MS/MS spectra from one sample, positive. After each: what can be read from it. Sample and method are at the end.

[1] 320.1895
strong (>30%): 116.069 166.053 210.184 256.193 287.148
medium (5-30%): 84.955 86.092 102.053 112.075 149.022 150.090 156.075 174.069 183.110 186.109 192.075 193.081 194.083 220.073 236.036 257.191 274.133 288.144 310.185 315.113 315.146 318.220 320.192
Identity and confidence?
C15H30NO4S+; most likely C15H29NO4S as [M+H]+. No structure assigned. Observed at 3.3 min.

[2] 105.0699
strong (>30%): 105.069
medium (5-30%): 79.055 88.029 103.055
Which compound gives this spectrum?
Ion formula C8H9+; adduct and structure open. Observed at 3.3 min.

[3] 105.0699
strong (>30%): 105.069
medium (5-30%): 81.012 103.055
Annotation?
Ion formula C8H9+; adduct and structure open. This scan alone may not settle the call. Observed at 3.3 min.

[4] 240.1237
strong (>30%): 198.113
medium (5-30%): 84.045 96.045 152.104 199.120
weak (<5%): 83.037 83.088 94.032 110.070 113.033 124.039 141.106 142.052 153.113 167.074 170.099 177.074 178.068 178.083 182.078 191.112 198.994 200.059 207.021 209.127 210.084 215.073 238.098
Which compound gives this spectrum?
C12H18NO4+; most likely C12H17NO4 as [M+H]+. No structure assigned. This scan alone may not settle the call. (p = 0.77). Observed at 3.4 min.
Peaks: 84.045 C4H6NO+; 96.045 C5H6NO+; 198.113 C10H16NO3+ loss of C2H2O

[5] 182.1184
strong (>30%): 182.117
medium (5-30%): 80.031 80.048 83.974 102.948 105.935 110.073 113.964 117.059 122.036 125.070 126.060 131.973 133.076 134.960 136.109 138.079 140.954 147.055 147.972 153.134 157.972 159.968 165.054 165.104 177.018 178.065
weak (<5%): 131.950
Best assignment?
Best ion formula, uncertain: C10H16NO2+. This scan alone may not settle the call. Observed at 3.4 min.

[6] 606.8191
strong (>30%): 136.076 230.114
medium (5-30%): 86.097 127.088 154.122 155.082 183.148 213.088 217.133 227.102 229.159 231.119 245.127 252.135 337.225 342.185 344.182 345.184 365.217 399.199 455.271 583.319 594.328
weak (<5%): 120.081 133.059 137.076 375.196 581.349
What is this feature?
Low-mass fragments fit 127.088 C6H11N2O+, 86.097 C5H12N+. No confident formula. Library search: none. Observed at 3.4 min.

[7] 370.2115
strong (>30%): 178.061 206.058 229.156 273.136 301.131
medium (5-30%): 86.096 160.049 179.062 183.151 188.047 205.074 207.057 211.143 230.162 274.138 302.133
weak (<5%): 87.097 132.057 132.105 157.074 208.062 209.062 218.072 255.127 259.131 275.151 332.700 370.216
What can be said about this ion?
Low-mass fragments fit 86.096 C5H12N+. Candidate ion formulas, none certain: C21H28N3O3+ (77% of fragment height). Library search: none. Observed at 3.4 min.

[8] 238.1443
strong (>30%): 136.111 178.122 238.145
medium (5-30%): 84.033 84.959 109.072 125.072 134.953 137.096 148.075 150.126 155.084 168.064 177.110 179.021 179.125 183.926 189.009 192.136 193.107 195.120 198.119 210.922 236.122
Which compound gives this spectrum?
Best ion formula, uncertain: C13H20NO3+. (p = 0.73). Observed at 3.4 min.
Peaks: 136.111 C9H14N+; 137.096 C9H13O+; 148.075 C9H10NO+ loss of C4H10O2; 155.084 C12H11+ loss of CH9NO3; 168.064 C8H10NO3+ loss of C5H10; 178.122 C11H16NO+ loss of C2H4O2; 192.136 C12H18NO+ loss of CH2O2; 238.145 C13H20NO3+ precursor

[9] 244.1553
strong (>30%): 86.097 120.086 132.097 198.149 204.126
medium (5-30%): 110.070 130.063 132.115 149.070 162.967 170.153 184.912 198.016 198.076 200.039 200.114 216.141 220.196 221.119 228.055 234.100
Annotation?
Best ion formula, uncertain: C12H22NO4+. Much of the strong signal is not assigned to this ion. Observed at 3.4 min.

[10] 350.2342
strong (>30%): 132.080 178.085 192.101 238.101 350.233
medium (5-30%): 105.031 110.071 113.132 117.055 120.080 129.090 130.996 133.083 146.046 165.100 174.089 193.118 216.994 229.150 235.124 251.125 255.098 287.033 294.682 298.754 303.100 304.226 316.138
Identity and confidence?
Best ion formula, uncertain: C20H32NO4+. (p = 0.85). Observed at 3.5 min.
Possible structures for C20H31NO4 [M+H]+ (probability): CC(C)(C)OC(=O)CCNC(Cc1ccccc1)C(=O)OC(C)(C)C: 0.14; COCC(=O)NC(Cc1ccccc1)C(=O)OCCC(C)CC(C)C: 0.03; other: 0.83
Peaks: 113.132 C8H17+; 117.055 C5H9O3+; 120.080 C8H10N+; 129.090 C7H13O2+; 132.080 C9H10N+; 146.046 C5H8NO4+; 178.085 C10H12NO2+; 192.101 C11H14NO2+; 251.125 C14H19O4+ loss of C6H13N; 304.226 C19H30NO2+ loss of CH2O2; 350.233 C20H32NO4+ precursor

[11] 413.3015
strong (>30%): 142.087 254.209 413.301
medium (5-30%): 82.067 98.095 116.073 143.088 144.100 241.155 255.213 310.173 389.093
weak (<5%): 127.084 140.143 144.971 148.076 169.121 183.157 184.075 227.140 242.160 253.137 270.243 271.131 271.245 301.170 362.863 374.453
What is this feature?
Low-mass fragments fit 140.143 C9H18N+, 98.095 C6H12N+. Candidate ion formulas, none certain: C22H41N2O5+ (61% of fragment height). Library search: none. Observed at 3.5 min.

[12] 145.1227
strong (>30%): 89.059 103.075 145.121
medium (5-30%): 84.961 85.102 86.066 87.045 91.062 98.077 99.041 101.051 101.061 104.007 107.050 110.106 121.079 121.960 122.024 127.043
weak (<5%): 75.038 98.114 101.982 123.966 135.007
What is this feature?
C8H17O2+; most likely C8H16O2 as [M+H]+. No structure assigned. This scan alone may not settle the call. (p = 0.86). Observed at 3.6 min.
Possible structures for C8H16O2 [M+H]+ (probability): octanoate, CCCCCCCC(=O)O: 0.26; Hexyl acetate, CCCCCCOC(C)=O: 0.14; Methyl heptanoate, CCCCCCC(=O)OC: 0.06; other: 0.54
Peaks: 85.102 C6H13+ loss of C2H4O2; 87.045 C4H7O2+ loss of C4H10; 101.061 C5H9O2+ loss of C3H8; 103.075 C5H11O2+ loss of C3H6; 145.121 C8H17O2+ precursor

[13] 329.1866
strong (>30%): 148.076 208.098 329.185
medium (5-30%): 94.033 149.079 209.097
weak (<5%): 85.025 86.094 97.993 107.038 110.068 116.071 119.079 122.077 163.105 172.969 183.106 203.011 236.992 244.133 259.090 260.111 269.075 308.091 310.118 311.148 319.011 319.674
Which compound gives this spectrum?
C19H25N2O3+; most likely C19H24N2O3 as [M+H]+. No structure assigned. This scan alone may not settle the call. (p = 0.78). Observed at 3.6 min.
Peaks: 148.076 C9H10NO+; 208.098 C11H14NO3+; 209.097 C15H13O+; 329.185 C19H25N2O3+ precursor

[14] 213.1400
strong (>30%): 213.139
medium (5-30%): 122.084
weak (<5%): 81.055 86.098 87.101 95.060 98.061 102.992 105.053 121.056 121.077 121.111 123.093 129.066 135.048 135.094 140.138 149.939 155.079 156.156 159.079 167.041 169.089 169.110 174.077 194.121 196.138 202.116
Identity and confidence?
Best ion formula, uncertain: C14H17N2+. (p = 0.63). Observed at 3.6 min.
Peaks: 86.098 C5H12N+; 121.077 C7H9N2+ loss of C7H8; 123.093 C7H11N2+ loss of C7H6; 213.139 C14H17N2+ precursor

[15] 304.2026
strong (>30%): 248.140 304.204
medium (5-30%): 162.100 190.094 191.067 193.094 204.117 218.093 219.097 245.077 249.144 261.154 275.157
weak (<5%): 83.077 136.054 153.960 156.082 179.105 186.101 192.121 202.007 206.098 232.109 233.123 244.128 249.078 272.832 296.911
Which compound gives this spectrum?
C17H26N3O2+; most likely C17H25N3O2 as [M+H]+. No structure assigned. This scan alone may not settle the call. (p = 0.81). Observed at 3.6 min.
Peaks: 186.101 C11H12N3+; 218.093 C11H12N3O2+ loss of C6H14; 232.109 C12H14N3O2+ loss of C5H12; 248.140 C13H18N3O2+ loss of C4H8; 304.204 C17H26N3O2+ precursor

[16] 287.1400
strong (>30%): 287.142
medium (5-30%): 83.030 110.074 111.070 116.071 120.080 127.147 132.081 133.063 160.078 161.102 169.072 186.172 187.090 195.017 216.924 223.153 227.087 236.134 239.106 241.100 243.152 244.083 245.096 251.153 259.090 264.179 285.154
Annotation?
Best ion formula, uncertain: C16H19N2O3+. This scan alone may not settle the call. Observed at 3.7 min.

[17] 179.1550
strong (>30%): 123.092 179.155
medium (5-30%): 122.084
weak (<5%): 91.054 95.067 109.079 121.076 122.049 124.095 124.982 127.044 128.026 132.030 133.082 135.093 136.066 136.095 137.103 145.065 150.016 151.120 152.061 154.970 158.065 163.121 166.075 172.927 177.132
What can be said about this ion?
C11H19N2+; most likely C11H18N2 as [M+H]+. No structure assigned. This scan alone may not settle the call. (p = 0.79). Observed at 3.7 min.
Possible structures for C11H18N2 [M+H]+ (probability): Cc1cnc(C)c(CCC(C)C)n1: 0.13; 2,5-Dimethyl-3-(2-methylbutyl)pyrazine, CCC(C)Cc1nc(C)cnc1C: 0.05; 3,5-dimethyl-2-(3-methylbutyl)pyrazine, Cc1cnc(CCC(C)C)c(C)n1: 0.04; 2,3-dimethyl-5-(2-methylbutyl)pyrazine, CCC(C)Cc1cnc(C)c(C)n1: 0.04; 5-Isopentyl-2,3-dimethylpyrazine, Cc1ncc(CCC(C)C)nc1C: 0.03; other: 0.71
Peaks: 121.076 C7H9N2+ loss of C4H10; 123.092 C7H11N2+ loss of C4H8; 135.093 C8H11N2+ loss of C3H8; 179.155 C11H19N2+ precursor

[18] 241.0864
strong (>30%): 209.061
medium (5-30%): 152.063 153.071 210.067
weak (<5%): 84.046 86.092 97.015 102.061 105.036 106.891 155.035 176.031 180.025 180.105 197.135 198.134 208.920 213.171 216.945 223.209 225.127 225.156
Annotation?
C15H13O3+; most likely C15H12O3 as [M+H]+. No structure assigned. This scan alone may not settle the call. (p = 0.85). Observed at 3.7 min.
Possible structures for C15H12O3 [M+H]+ (probability): Methyl 2-benzoylbenzoate, COC(=O)c1ccccc1C(=O)c1ccccc1: 0.31; methyl 2H-benzo[f]isochromene-7-carboxylate, COC(=O)c1cccc2c3c(ccc12)=COCC=3: 0.07; other: 0.62
Peaks: 153.071 C12H9+ loss of C3H4O3; 209.061 C14H9O2+ loss of CH4O

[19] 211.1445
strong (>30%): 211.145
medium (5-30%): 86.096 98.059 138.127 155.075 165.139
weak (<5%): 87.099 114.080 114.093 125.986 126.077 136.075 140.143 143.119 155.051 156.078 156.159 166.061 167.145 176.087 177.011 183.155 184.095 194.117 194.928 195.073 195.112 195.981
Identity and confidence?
C11H19N2O2+; most likely C11H18N2O2 as [M+H]+. No structure assigned. (p = 0.79). Observed at 3.7 min.
Peaks: 86.096 C5H12N+; 98.059 C5H8NO+; 136.075 C8H10NO+ loss of C3H9NO; 138.127 C9H16N+ loss of C2H3NO2; 140.143 C9H18N+ loss of C2HNO2; 143.119 C7H15N2O+ loss of C4H4O; 165.139 C10H17N2+ loss of CH2O2; 194.117 C11H16NO2+ loss of NH3; 195.112 C10H15N2O2+ loss of CH4; 211.145 C11H19N2O2+ precursor

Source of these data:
Source given for the study: Escherichia coli
Mass spectrometer: maXis 4G
Study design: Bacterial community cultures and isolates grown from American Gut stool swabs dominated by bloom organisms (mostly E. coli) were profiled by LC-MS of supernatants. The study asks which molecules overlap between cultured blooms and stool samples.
Medium: tryptic soy broth
Material: culture supernatant
Extract: solid-phase extraction, methanol eluate
Study: AMG Bloom Attack
Tags: bacteria, cultures, bloom
Repository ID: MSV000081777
